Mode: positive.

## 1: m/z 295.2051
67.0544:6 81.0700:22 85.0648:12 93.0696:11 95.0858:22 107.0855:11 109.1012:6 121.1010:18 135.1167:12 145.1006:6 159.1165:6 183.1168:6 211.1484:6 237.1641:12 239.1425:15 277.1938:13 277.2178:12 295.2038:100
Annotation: [M+H-H2O]+ of C21H28O2; best candidate, uncertain: dydrogesterone, CC(=O)C1CCC2C3C=CC4=CC(=O)CCC4(C)C3CCC12C. Estimated probability 0.58. Elutes at 215 s.
Chance of each structure: dydrogesterone, CC(=O)C1CCC2C3C=CC4=CC(=O)CCC4(C)C3CCC12C as [M+H-H2O]+, p=0.58; CC(=O)C1CCC2c3cc4c(c(C)c3CCC12C)CC(O)CC4 as [M+H-H2O]+, p=0.07; CC(=O)C1CCC2C3CCc4cc(C)ccc4C3=CCC12C as [M+H]+, p=0.03; not listed, p=0.32
Peak assignments: 67.0544 C5H7+; 81.0700 C6H9+; 85.0648 C5H9O+; 93.0696 C7H9+; 95.0858 C7H11+; 107.0855 C8H11+ loss of C13H16O; 109.1012 C8H13+ loss of C13H14O; 121.1010 C9H13+ loss of C12H14O; 135.1167 C10H15+ loss of C11H12O; 145.1006 C11H13+ loss of C10H14O; 159.1165 C12H15+ loss of C9H12O; 183.1168 C14H15+ loss of C7H12O; 211.1484 C16H19+ loss of C5H8O; 237.1641 C18H21+ loss of C3H6O; 239.1425 C17H19O+ loss of C4H8; 277.1938 C21H25+ loss of H2O; 295.2038 C21H27O+ precursor

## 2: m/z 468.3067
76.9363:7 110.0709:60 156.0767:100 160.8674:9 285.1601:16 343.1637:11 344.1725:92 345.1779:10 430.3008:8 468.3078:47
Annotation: The ion is C24H42N3O6+. Class: Carboxylic acids and derivatives. A better scan would help confirm this. Estimated probability 0.93. Elutes at 216 s.
Peak assignments: 110.0709 C5H8N3+; 156.0767 C6H10N3O2+; 468.3078 C24H42N3O6+ precursor

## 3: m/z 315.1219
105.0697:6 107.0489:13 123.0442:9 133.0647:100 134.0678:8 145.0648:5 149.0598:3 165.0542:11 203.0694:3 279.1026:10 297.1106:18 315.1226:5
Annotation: [M+H]+ of C18H18O5; a weak lead is 6-Hydroxyenterolactone, O=C1OCC(Cc2cccc(O)c2)C1Cc1cc(O)ccc1O or something close to it. Estimated probability 0.52. Elutes at 217 s.
Chance of each structure for C18H18O5 [M+H]+: 5-Hydroxyenterolactone, O=C1OCC(Cc2cccc(O)c2)C1Cc1cc(O)cc(O)c1, p=0.26; 4'-Hydroxyenterolactone, O=C1OCC(Cc2ccc(O)c(O)c2)C1Cc1cccc(O)c1, p=0.10; 4-Hydroxyenterolactone, O=C1OCC(Cc2cccc(O)c2)C1Cc1ccc(O)c(O)c1, p=0.08; 6'-Hydroxyenterolactone, O=C1OCC(Cc2cc(O)ccc2O)C1Cc1cccc(O)c1, p=0.04; 6-Hydroxyenterolactone, O=C1OCC(Cc2cccc(O)c2)C1Cc1cc(O)ccc1O, p=0.04; not listed, p=0.48
Peak assignments: 105.0697 C8H9+; 107.0489 C7H7O+; 123.0442 C7H7O2+ loss of C11H12O3; 133.0647 C9H9O+ loss of C9H10O4; 145.0648 C10H9O+ loss of C8H10O4; 165.0542 C9H9O3+ loss of C9H10O2; 297.1106 C18H17O4+ loss of H2O; 315.1226 C18H19O5+ precursor

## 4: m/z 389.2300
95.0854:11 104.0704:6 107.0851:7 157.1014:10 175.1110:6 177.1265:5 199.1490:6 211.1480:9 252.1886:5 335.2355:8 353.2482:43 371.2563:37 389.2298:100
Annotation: The ion is C21H34NaO5+. A better scan would help confirm this. Elutes at 219 s.

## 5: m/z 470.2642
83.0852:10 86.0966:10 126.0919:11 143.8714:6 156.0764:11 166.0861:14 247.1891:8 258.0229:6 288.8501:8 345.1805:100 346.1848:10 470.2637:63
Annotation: Ion formula probably C26H36N3O5+. Possibly formed in the source. Estimated probability 0.87. Elutes at 219 s.
Peak assignments: 83.0852 C6H11+; 86.0966 C5H12N+; 126.0919 C7H12NO+; 156.0764 C6H10N3O2+; 166.0861 C9H12NO2+; 247.1891 C13H27O4+; 345.1805 C19H25N2O4+ loss of C7H11NO; 470.2637 C26H36N3O5+ precursor

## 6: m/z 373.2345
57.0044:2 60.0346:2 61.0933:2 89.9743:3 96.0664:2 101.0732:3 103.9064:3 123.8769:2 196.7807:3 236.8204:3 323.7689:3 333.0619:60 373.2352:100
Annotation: Ion formula probably C21H34NaO4+. A better scan would help confirm this. Elutes at 219 s.

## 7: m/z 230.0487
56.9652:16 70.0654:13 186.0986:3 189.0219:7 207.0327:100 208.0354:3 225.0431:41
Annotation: Reads as siloxane background ion. Estimated probability 0.95. Elutes at 220 s.

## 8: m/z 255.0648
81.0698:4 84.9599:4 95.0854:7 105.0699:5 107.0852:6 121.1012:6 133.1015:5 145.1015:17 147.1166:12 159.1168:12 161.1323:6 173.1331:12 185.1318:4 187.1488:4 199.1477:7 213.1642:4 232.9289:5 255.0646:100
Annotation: By mass alone: 81.0698 C6H9+. Elutes at 221 s.

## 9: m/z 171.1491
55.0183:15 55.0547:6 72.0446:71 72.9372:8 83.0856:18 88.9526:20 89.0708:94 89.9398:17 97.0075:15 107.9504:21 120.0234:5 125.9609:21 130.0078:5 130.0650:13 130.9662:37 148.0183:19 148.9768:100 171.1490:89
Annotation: Ion formula probably C9H19N2O+. Elutes at 224 s.

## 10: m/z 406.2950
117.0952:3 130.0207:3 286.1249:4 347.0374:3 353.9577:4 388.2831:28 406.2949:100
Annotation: Ion formula probably C24H40NO4+. Estimated probability 0.83. Elutes at 224 s.
Peak assignments: 388.2831 C24H38NO3+ loss of H2O; 406.2949 C24H40NO4+ precursor

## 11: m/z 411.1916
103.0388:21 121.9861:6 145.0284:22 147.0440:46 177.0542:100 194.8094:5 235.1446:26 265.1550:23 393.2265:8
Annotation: [M+H]+ of C23H26N2O5, probably COc1cc(C=CC(=O)NCCCCNC(=O)C=Cc2ccc(O)cc2)ccc1O. Class: Cinnamic acids and derivatives. Estimated probability 0.71. Elutes at 224 s.
Chance of each structure for C23H26N2O5 [M+H]+: COc1cc(C=CC(=O)NCCCCNC(=O)C=Cc2ccc(O)cc2)ccc1O, p=0.71; Coumaroyl feruloylputrescine, COc1cc(C=CC(=O)N(CCCCN)C(=O)C=Cc2ccc(O)cc2)ccc1O, p=0.04; not listed, p=0.25
Peak assignments: 103.0388 C4H7O3+; 145.0284 C9H5O2+; 147.0440 C9H7O2+ coumaroyl acylium; 177.0542 C10H9O3+ feruloyl acylium; 235.1446 C13H19N2O2+ (piece *NCCCCNC(=O)C=Cc1ccc(O)cc1); 265.1550 C14H21N2O3+ loss of C9H6O2

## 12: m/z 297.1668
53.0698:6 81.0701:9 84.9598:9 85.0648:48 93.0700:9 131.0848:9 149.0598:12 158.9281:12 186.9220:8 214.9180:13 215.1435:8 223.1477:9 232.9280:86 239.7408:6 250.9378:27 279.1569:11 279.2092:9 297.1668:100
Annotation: Reads as inorganic or metal-containing ion. A better scan would help confirm this. Estimated probability 0.78. Elutes at 225 s.

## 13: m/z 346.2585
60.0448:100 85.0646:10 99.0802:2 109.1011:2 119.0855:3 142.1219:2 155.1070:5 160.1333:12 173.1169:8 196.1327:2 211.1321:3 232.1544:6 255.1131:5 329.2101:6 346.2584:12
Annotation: Ion formula probably C18H36NO5+. A better scan would help confirm this. Estimated probability 0.84. Elutes at 228 s.
Peak assignments: 60.0448 C2H6NO+; 85.0646 C5H9O+; 155.1070 C9H15O2+ loss of C9H21NO3; 160.1333 C8H18NO2+ loss of C10H18O3; 173.1169 C9H17O3+ loss of C9H19NO2; 232.1544 C11H22NO4+ loss of C7H14O; 346.2584 C18H36NO5+ precursor

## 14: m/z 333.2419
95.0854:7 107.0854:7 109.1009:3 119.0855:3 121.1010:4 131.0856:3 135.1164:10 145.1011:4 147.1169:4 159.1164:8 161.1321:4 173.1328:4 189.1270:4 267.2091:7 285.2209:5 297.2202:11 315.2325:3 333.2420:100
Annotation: [M+H]+ of C21H32O3; a weak lead is Alfaxalone, CC(=O)C1CCC2C3CCC4CC(O)CCC4(C)C3C(=O)CC12C or something close to it. Estimated probability 0.61. Elutes at 229 s.
Chance of each structure for C21H32O3 [M+H]+: Alfaxalone, CC(=O)C1CCC2C3CCC4CC(O)CCC4(C)C3C(=O)CC12C, p=0.46; CC(=O)C1CCC2C3CCC4CC(O)CCC4(C)C3C3OC3C12C, p=0.06; not listed, p=0.48
Peak assignments: 95.0854 C7H11+; 107.0854 C8H11+; 109.1009 C8H13+; 119.0855 C9H11+; 121.1010 C9H13+; 131.0856 C10H11+; 135.1164 C10H15+ loss of C11H18O3; 145.1011 C11H13+ loss of C10H20O3; 147.1169 C11H15+ loss of C10H18O3; 159.1164 C12H15+ loss of C9H18O3; 161.1321 C12H17+ loss of C9H16O3; 173.1328 C13H17+ loss of C8H16O3; 189.1270 C13H17O+ loss of C8H16O2; 285.2209 C20H29O+ loss of CH4O2; 297.2202 C21H29O+ loss of 2 H2O; 333.2420 C21H33O3+ precursor

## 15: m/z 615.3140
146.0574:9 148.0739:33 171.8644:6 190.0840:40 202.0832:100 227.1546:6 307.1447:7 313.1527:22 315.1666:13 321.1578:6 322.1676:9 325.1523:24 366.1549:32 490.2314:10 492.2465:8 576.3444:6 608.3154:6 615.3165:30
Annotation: [M+Na]+ of C33H44N4O6; best candidate, uncertain: Urobilinogen, CCC1=C(C)C(Cc2[nH]c(Cc3[nH]c(CC4NC(=O)C(C)=C4CC)c(C)c3CCC(=O)O)c(CCC(=O)O)c2C)NC1=O. Estimated probability 0.68. Elutes at 232 s.
Chance of each structure for C33H44N4O6 [M+Na]+: Urobilinogen, CCC1=C(C)C(Cc2[nH]c(Cc3[nH]c(CC4NC(=O)C(C)=C4CC)c(C)c3CCC(=O)O)c(CCC(=O)O)c2C)NC1=O, p=0.68; CCC1=C(C)C(Cc2[nH]c(Cc3[nH]c(CC4NC(=O)C(CC)=C4C)c(C)c3CCC(=O)O)c(CCC(=O)O)c2C)NC1=O, p=0.08; not listed, p=0.24
Peak assignments: 146.0574 C7H9NNaO+; 190.0840 C9H13NNaO2+; 202.0832 C10H13NNaO2+; 227.1546 C15H19N2+; 313.1527 C16H22N2NaO3+; 321.1578 C18H22N2NaO2+; 325.1523 C17H22N2NaO3+; 366.1549 C19H23N2NaO4+•; 492.2465 C26H35N3NaO5+ loss of C7H9NO; 615.3165 C33H44N4NaO6+ precursor

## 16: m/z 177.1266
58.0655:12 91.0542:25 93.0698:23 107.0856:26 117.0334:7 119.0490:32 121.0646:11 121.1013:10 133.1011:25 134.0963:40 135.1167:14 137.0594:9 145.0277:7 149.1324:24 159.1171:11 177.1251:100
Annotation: Mass differences fit H2O to 159.1171, CO to 149.1324, C2H2O to 135.1167, C4H8 to 121.0646. By mass alone: 159.1171 C12H15+, 149.1324 C11H17+, 135.1167 C10H15+, 134.0963 C9H12N+, 133.1011 C10H13+, 121.1013 C9H13+, 121.0646 C8H9O+, 107.0856 C8H11+, 93.0698 C7H9+, 91.0542 C7H7+. Possible markers: 91.0542 (benzyl or tropylium). Elutes at 234 s.

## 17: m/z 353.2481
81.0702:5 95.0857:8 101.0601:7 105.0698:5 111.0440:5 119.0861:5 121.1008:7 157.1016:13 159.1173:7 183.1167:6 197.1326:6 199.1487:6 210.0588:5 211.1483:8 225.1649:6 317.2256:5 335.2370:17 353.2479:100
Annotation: The ion is C24H33O2+. A better scan would help confirm this. Estimated probability 0.90. Elutes at 235 s.
Peak assignments: 81.0702 C6H9+; 95.0857 C7H11+; 101.0601 C5H9O2+; 105.0698 C8H9+; 111.0440 C6H7O2+; 119.0861 C9H11+; 121.1008 C9H13+; 157.1016 C12H13+ loss of C12H20O2; 159.1173 C12H15+ loss of C12H18O2; 183.1167 C14H15+ loss of C10H18O2; 197.1326 C15H17+ loss of C9H16O2; 199.1487 C15H19+ loss of C9H14O2; 211.1483 C16H19+ loss of C8H14O2; 317.2256 C24H29+ loss of 2 H2O; 335.2370 C24H31O+ loss of H2O; 353.2479 C24H33O2+ precursor

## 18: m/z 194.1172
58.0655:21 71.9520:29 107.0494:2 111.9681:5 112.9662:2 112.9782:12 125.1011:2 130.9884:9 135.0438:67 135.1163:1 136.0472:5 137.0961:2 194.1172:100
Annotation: Ion C11H16NO2+, likely [M]+ of C11H16NO2; structure open. Estimated probability 0.81. Elutes at 236 s.
Chance of each structure for C11H16NO2 [M]+: (4-carboxyphenyl)methyl-trimethylazanium, C[N+](C)(C)Cc1ccc(C(=O)O)cc1, p=0.48; (3-carboxyphenyl)methyl-trimethylazanium, C[N+](C)(C)Cc1cccc(C(=O)O)c1, p=0.03; not listed, p=0.49
Peak assignments: 58.0655 C3H8N+ loss of C8H8O2; 135.0438 C8H7O2+ loss of C3H9N; 194.1172 C11H16NO2+ precursor

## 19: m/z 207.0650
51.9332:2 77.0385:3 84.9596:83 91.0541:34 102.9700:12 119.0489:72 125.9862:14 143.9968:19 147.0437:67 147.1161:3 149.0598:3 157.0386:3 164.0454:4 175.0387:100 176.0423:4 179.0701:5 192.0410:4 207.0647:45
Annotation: [M+H-H2O]+ of C11H12O5; best candidate, uncertain: Sinapic acid, COc1cc(C=CC(=O)O)cc(OC)c1O. Estimated probability 0.64. Elutes at 237 s.
Chance of each structure for C11H12O5 [M+H-H2O]+: Sinapic acid, COc1cc(C=CC(=O)O)cc(OC)c1O, p=0.64; not listed, p=0.36
Peak assignments: 91.0541 C7H7+ loss of C4H4O4; 119.0489 C8H7O+ loss of C3H4O3; 147.0437 C9H7O2+ loss of C2H4O2; 175.0387 C10H7O3+ loss of CH4O; 179.0701 C10H11O3+ loss of CO; 207.0647 C11H11O4+ precursor

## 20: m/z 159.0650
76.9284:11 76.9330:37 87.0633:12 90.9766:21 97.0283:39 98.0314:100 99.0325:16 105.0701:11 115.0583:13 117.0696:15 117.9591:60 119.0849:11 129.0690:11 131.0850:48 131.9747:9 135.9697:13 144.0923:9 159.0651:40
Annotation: Ion formula probably C7H11O4+. A better scan would help confirm this. Elutes at 238 s.

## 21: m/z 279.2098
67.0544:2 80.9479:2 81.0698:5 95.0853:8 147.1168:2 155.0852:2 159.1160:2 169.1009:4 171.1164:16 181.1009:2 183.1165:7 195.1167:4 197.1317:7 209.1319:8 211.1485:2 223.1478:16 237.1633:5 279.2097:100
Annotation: Ion formula probably C21H27+. Estimated probability 0.65. Elutes at 241 s.
Peak assignments: 67.0544 C5H7+; 81.0698 C6H9+ loss of C15H18; 95.0853 C7H11+ loss of C14H16; 147.1168 C11H15+ loss of C10H12; 155.0852 C12H11+ loss of C9H16; 159.1160 C12H15+ loss of C9H12; 169.1009 C13H13+ loss of C8H14; 171.1164 C13H15+ loss of C8H12; 181.1009 C14H13+ loss of C7H14; 183.1165 C14H15+ loss of C7H12; 195.1167 C15H15+ loss of C6H12; 197.1317 C15H17+ loss of C6H10; 209.1319 C16H17+ loss of C5H10; 211.1485 C16H19+ loss of C5H8; 223.1478 C17H19+ loss of C4H8; 237.1633 C18H21+ loss of C3H6; 279.2097 C21H27+ precursor

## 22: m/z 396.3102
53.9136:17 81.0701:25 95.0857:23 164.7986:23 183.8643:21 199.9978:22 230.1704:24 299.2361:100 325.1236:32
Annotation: Ion formula probably C23H42NO4+. Estimated probability 0.87. Elutes at 242 s.
Chance of each structure for C23H38O4 [M+NH4]+: CC(=O)C1C(OCCO)CC2C3CCC4CC(O)CCC4(C)C3CCC21C, p=0.14; CC(O)C1C(OCCO)CC2C3CC=C4CC(O)CCC4(C)C3CCC21C, p=0.09; not listed, p=0.77
Peak assignments: 81.0701 C6H9+; 95.0857 C7H11+; 299.2361 C21H31O+ loss of C2H11NO3

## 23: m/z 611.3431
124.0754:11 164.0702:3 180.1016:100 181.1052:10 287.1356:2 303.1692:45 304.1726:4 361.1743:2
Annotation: Ion formula probably C33H47N4O7+. Estimated probability 0.88. Elutes at 249 s.
Peak assignments: 124.0754 C7H10NO+; 180.1016 C10H14NO2+; 303.1692 C17H23N2O3+

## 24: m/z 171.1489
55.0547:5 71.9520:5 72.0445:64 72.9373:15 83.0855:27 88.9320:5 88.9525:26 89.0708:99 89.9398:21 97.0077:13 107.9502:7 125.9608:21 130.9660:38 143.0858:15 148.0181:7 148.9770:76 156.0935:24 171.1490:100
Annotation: [M+H]+ of C9H18N2O; best candidate, uncertain: 3-Cyclohexyl-1,1-dimethylurea, CN(C)C(=O)NC1CCCCC1. Elutes at 249 s.

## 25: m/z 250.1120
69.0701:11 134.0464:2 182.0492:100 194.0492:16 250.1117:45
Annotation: [M+H]+ of C11H15N5S, probably N-(3-methylbut-2-enyl)-2-methylsulfanyl-7H-purin-6-amine, CSc1nc(NCC=C(C)C)c2[nH]cnc2n1. Estimated probability 0.74. Elutes at 252 s.
Chance of each structure for C11H15N5S [M+H]+: N-(3-methylbut-2-enyl)-2-methylsulfanyl-7H-purin-6-amine, CSc1nc(NCC=C(C)C)c2[nH]cnc2n1, p=0.74; not listed, p=0.26
Peak assignments: 69.0701 C5H9+ (piece *CC=C(C)C); 182.0492 C6H8N5S+ (piece *Nc1nc(SC)nc2nc[nH]c12); 194.0492 C7H8N5S+ (piece *CNc1nc(SC)nc2nc[nH]c12); 250.1117 C11H16N5S+ precursor

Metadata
Species: Rattus
Instrument: Q Exactive
Preparation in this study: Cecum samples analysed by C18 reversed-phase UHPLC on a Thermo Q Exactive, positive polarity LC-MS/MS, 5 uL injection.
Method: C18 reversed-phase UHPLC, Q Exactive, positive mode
Material: cecum
Data set: SEED - Rat Cecum
Accession: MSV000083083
